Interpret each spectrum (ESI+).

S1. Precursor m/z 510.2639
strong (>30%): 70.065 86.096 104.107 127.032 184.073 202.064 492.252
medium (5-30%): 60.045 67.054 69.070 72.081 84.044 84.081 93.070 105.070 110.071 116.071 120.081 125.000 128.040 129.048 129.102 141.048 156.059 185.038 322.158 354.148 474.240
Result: Fragments with one fitting formula: 129.102 C6H13N2O+, 120.081 C8H10N+, 116.071 C5H10NO2+, 110.071 C5H8N3+, 105.070 C8H9+, 104.107 C5H14NO+, 93.070 C7H9+, 86.096 C5H12N+, 84.081 C5H10N+, 84.044 C4H6NO+, 72.081 C4H10N+, 70.065 C4H8N+, 69.070 C5H9+, 67.054 C5H7+, 60.045 C2H6NO+. Tentative formulas, best first: C25H40N3O6S+ 0.10. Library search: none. tR 199 s.

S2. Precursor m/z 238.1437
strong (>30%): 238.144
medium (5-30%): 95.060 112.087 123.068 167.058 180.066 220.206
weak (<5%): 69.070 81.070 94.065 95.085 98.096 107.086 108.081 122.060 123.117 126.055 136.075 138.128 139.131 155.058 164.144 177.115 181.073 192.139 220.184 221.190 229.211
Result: Tentative composition C13H20NO3+. (p = 0.72). tR 200 s.
Annotated peaks: 238.144 precursor | 192.139 C12H18NO+ (loss of CH2O2) | 180.066 C9H10NO3+ (loss of C4H10) | 167.058 C8H9NO3+• | 164.144 C11H18N+ (loss of C2H2O3) | 138.128 C9H16N+ | 136.075 C8H10NO+ | 126.055 C6H8NO2+ | 123.117 C9H15+ | 123.068 C7H9NO+• | 122.060 C7H8NO+ | 108.081 C7H10N+ | 107.086 C8H11+ | 98.096 C6H12N+ | 95.085 C7H11+ | 94.065 C6H8N+ | 81.070 C6H9+ | 69.070 C5H9+

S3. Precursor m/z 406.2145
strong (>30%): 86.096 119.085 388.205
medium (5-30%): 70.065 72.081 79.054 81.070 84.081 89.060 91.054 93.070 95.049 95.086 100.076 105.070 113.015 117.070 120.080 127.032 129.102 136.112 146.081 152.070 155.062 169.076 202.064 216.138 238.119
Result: Losses from the precursor: H2O to 388.205. Fragments with one fitting formula: 152.070 C8H10NO2+, 146.081 C6H12NO3+, 136.112 C9H14N+, 129.102 C6H13N2O+, 120.080 C8H10N+, 119.085 C9H11+, 117.070 C9H9+, 105.070 C8H9+, 100.076 C5H10NO+, 95.086 C7H11+, 95.049 C6H7O+, 93.070 C7H9+, 91.054 C7H7+, 89.060 C4H9O2+, 86.096 C5H12N+, 84.081 C5H10N+, 81.070 C6H9+, 79.054 C6H7+, 72.081 C4H10N+, 70.065 C4H8N+. Tentative formulas, best first: C21H32N3O3S+ 0.20. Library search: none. tR 201 s.

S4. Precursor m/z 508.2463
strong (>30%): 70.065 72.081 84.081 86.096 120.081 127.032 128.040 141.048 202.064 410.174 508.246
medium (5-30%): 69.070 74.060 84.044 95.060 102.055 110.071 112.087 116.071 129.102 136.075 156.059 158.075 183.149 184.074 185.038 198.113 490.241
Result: Fragments with one fitting formula: 136.075 C8H10NO+, 129.102 C6H13N2O+, 120.081 C8H10N+, 116.071 C5H10NO2+, 112.087 C5H10N3+, 110.071 C5H8N3+, 102.055 C4H8NO2+, 95.060 C5H7N2+, 86.096 C5H12N+, 84.081 C5H10N+, 84.044 C4H6NO+, 74.060 C3H8NO+, 72.081 C4H10N+, 70.065 C4H8N+, 69.070 C5H9+. No formula scored well. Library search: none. tR 202 s.

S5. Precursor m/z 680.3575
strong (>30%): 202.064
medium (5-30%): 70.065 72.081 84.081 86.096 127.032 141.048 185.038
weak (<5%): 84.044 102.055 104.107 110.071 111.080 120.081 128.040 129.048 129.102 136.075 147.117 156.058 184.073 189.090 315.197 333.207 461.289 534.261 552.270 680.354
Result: Fragments with one fitting formula: 86.096 C5H12N+, 84.081 C5H10N+, 72.081 C4H10N+, 70.065 C4H8N+. No formula scored well. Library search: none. tR 203 s.

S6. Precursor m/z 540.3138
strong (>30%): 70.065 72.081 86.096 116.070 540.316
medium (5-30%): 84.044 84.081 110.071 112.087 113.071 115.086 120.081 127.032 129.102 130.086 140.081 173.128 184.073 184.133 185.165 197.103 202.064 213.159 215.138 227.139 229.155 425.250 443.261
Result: Fragments with one fitting formula: 173.128 C8H17N2O2+, 140.081 C6H10N3O+, 130.086 C6H12NO2+, 129.102 C6H13N2O+, 120.081 C8H10N+, 116.070 C5H10NO2+, 115.086 C5H11N2O+, 113.071 C5H9N2O+, 112.087 C5H10N3+, 110.071 C5H8N3+, 86.096 C5H12N+, 84.081 C5H10N+, 84.044 C4H6NO+, 72.081 C4H10N+, 70.065 C4H8N+. No formula scored well. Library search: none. tR 205 s.

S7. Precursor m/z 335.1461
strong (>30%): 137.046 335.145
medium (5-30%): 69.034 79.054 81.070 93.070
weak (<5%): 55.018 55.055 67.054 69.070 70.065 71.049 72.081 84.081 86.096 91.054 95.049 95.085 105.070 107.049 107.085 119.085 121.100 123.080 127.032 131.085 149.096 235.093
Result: Tentative composition C16H24NaO6+. This ion alone may not settle the call. tR 207 s.

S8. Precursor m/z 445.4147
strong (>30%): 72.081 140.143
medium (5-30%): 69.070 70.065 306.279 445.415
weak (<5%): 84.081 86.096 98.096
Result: Tentatively CC(C)=CCNCCCCN(CC=C(C)C)CC1C(C)=CCC2C(C)(C)C(O)CCC12C (C29H52N2O, [M+H]+). (p = 0.58). tR 207 s.
Structure candidates for C29H52N2O [M+H]+, most likely first: CC(C)=CCNCCCCN(CC=C(C)C)CC1C(C)=CCC2C(C)(C)C(O)CCC12C: 58% | none of these: 42%
Annotated peaks: 445.415 precursor | 306.279 C20H36NO+ | 140.143 C9H18N+ | 72.081 C4H10N+ | 70.065 C4H8N+ | 69.070 C5H9+

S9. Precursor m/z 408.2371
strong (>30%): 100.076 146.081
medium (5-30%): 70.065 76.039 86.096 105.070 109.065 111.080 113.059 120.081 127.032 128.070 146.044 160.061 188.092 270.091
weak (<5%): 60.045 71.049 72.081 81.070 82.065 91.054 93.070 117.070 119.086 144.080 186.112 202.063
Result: Tentative composition C22H34NO6+. (p = 0.53). tR 208 s.
Annotated peaks: 188.092 C8H14NO4+ | 186.112 C9H16NO3+ | 160.061 C6H10NO4+ | 146.081 C6H12NO3+ | 146.044 C5H8NO4+ | 128.070 C6H10NO2+ | 120.081 C8H10N+ | 113.059 C6H9O2+ | 111.080 C7H11O+ | 109.065 C7H9O+ | 105.070 C8H9+ | 100.076 C5H10NO+ | 93.070 C7H9+ | 91.054 C7H7+ | 86.096 C5H12N+ | 82.065 C5H8N+ | 76.039 C2H6NO2+ | 71.049 C4H7O+ | 70.065 C4H8N+

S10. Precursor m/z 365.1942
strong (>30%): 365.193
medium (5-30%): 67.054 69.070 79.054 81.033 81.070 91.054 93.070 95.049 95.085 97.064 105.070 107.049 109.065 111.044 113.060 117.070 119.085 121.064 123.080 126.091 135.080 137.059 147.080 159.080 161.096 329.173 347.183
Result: Losses from the precursor: H2O to 347.183, 2 H2O to 329.173. Fragments with one fitting formula: 147.080 C10H11O+, 135.080 C9H11O+, 126.091 C7H12NO+, 123.080 C8H11O+, 121.064 C8H9O+, 119.085 C9H11+, 117.070 C9H9+, 113.060 C6H9O2+, 111.044 C6H7O2+, 109.065 C7H9O+, 107.049 C7H7O+, 105.070 C8H9+, 97.064 C6H9O+, 95.085 C7H11+, 95.049 C6H7O+, 93.070 C7H9+, 91.054 C7H7+, 81.070 C6H9+, 81.033 C5H5O+, 79.054 C6H7+, 69.070 C5H9+, 67.054 C5H7+. Tentative formulas, best first: C19H26N4NaO2+ 0.10. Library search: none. tR 208 s.

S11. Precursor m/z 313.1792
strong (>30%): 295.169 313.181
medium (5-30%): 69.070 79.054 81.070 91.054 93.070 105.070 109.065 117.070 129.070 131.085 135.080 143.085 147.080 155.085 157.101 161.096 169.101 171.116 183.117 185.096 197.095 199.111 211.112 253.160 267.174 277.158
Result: Losses from the precursor: H2O to 295.169, 2 H2O to 277.158, CH2O2 to 267.174. Fragments with one fitting formula: 171.116 C13H15+, 169.101 C13H13+, 157.101 C12H13+, 155.085 C12H11+, 143.085 C11H11+, 135.080 C9H11O+, 129.070 C10H9+, 117.070 C9H9+, 109.065 C7H9O+, 105.070 C8H9+, 93.070 C7H9+, 91.054 C7H7+, 81.070 C6H9+, 79.054 C6H7+, 69.070 C5H9+. No formula scored well. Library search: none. tR 209 s.

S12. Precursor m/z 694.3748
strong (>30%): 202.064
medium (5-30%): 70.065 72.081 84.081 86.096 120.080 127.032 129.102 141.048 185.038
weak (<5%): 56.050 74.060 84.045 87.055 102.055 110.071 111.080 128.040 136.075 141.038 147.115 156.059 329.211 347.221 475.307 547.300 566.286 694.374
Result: Fragments with one fitting formula: 129.102 C6H13N2O+, 120.080 C8H10N+, 86.096 C5H12N+, 84.081 C5H10N+, 72.081 C4H10N+, 70.065 C4H8N+. No formula scored well. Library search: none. tR 210 s.

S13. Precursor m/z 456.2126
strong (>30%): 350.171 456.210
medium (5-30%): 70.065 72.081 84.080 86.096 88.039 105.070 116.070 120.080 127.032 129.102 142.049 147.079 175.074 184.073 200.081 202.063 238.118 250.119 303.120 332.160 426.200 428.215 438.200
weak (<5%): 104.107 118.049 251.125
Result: Fragments with one fitting formula: 142.049 C6H8NO3+, 129.102 C6H13N2O+, 120.080 C8H10N+, 118.049 C4H8NO3+, 116.070 C5H10NO2+, 105.070 C8H9+, 104.107 C5H14NO+, 88.039 C3H6NO2+, 86.096 C5H12N+, 84.080 C5H10N+, 72.081 C4H10N+, 70.065 C4H8N+. No formula scored well. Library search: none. tR 210 s.

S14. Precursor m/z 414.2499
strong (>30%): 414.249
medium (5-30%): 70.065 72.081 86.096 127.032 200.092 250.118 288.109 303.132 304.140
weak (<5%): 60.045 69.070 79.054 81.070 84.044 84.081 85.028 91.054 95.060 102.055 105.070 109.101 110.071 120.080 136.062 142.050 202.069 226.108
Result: Fragments with one fitting formula: 142.050 C6H8NO3+, 136.062 C5H6N5+, 120.080 C8H10N+, 110.071 C5H8N3+, 109.101 C8H13+, 105.070 C8H9+, 102.055 C4H8NO2+, 95.060 C5H7N2+, 91.054 C7H7+, 86.096 C5H12N+, 85.028 C4H5O2+, 84.081 C5H10N+, 84.044 C4H6NO+, 81.070 C6H9+, 79.054 C6H7+, 72.081 C4H10N+, 70.065 C4H8N+, 69.070 C5H9+, 60.045 C2H6NO+. Tentative formulas, best first: C22H32N5O3+ 0.23. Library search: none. tR 211 s.

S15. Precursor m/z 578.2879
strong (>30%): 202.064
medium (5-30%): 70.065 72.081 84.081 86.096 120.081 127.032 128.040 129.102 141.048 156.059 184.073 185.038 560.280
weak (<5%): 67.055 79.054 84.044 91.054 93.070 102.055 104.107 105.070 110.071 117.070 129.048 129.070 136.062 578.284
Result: Fragments with one fitting formula: 129.102 C6H13N2O+, 120.081 C8H10N+, 86.096 C5H12N+, 84.081 C5H10N+, 72.081 C4H10N+, 70.065 C4H8N+. Tentative formulas, best first: C29H44N3O7S+ 0.21. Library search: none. tR 213 s.

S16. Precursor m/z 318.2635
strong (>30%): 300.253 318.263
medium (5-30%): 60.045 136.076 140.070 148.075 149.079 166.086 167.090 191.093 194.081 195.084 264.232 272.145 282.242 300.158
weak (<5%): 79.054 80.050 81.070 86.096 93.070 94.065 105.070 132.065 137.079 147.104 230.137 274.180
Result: Tentative composition C17H36NO4+. tR 214 s.

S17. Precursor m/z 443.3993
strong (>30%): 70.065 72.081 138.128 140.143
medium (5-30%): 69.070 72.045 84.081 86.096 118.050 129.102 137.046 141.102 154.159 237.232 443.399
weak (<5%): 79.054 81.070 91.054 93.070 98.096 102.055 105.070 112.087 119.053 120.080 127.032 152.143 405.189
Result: C29H51N2O+; most likely C29H50N2O as [M+H]+. No structure assigned. (p = 0.86). tR 215 s.
Structure candidates for C29H50N2O [M+H]+, most likely first: CC(C)=CCNCCCCN(CC=C(C)C)CC1C(C)=CCC2C(C)(C)C(=O)CCC12C: 52% | none of these: 48%
Annotated peaks: 443.399 precursor | 237.232 C15H29N2+ | 154.159 C10H20N+ | 152.143 C10H18N+ | 141.102 C7H13N2O+ | 140.143 C9H18N+ | 138.128 C9H16N+ | 129.102 C6H13N2O+ | 120.080 C8H10N+ | 86.096 C5H12N+ | 84.081 C5H10N+ | 81.070 C6H9+ | 72.081 C4H10N+ | 72.045 C3H6NO+ | 70.065 C4H8N+ | 69.070 C5H9+

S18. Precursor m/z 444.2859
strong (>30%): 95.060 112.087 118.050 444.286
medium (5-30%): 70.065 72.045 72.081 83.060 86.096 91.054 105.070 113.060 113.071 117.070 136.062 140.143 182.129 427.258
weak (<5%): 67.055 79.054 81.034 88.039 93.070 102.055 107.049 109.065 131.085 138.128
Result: Losses from the precursor: NH3 to 427.258. Tentative formulas, best first: C25H38N3O4+ 0.82. Top candidate: [M+H]+ of C25H37N3O4. Assuming C25H38N3O4+: fragments: 427.258 C25H35N2O4+, 182.129 C9H16N3O+, 140.143 C9H18N+, 138.128 C9H16N+, 118.050 C4H8NO3+, 117.070 C9H9+, 113.071 C5H9N2O+, 113.060 C6H9O2+, 112.087 C5H10N3+, 109.065 C7H9O+, 107.049 C7H7O+, 105.070 C8H9+, 102.055 C4H8NO2+, 95.060 C5H7N2+, 93.070 C7H9+, 91.054 C7H7+, 88.039 C3H6NO2+, 86.096 C5H12N+, 83.060 C4H7N2+, 81.034 C5H5O+, 79.054 C6H7+, 72.081 C4H10N+, 72.045 C3H6NO+, 70.065 C4H8N+, 67.055 C5H7+. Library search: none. tR 216 s.

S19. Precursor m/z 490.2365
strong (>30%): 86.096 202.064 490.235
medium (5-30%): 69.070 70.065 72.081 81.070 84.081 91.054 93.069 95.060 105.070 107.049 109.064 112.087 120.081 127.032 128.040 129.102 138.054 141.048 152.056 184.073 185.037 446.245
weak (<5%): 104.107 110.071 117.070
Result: Tentative formulas, best first: C25H36N3O5S+ 0.74. Top candidate: [M+H]+ of C25H35N3O5S. Assuming C25H36N3O5S+: main product ions: 185.037 C7H9N2O2S+, 152.056 C4H10NO5+, 141.048 C6H9N2S+, 138.054 C7H8NO2+, 129.102 C6H13N2O+, 127.032 C5H7N2S+, 120.081 C8H10N+, 117.070 C9H9+, 112.087 C5H10N3+, 110.071 C5H8N3+, 109.064 C7H9O+, 107.049 C7H7O+, 105.070 C8H9+, 104.107 C5H14NO+, 95.060 C5H7N2+, 93.069 C7H9+, 91.054 C7H7+, 86.096 C5H12N+, 84.081 C5H10N+, 81.070 C6H9+, 72.081 C4H10N+, 70.065 C4H8N+, 69.070 C5H9+. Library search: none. tR 218 s.

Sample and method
Source given for the study: environmental samples
MS platform: Q Exactive
Study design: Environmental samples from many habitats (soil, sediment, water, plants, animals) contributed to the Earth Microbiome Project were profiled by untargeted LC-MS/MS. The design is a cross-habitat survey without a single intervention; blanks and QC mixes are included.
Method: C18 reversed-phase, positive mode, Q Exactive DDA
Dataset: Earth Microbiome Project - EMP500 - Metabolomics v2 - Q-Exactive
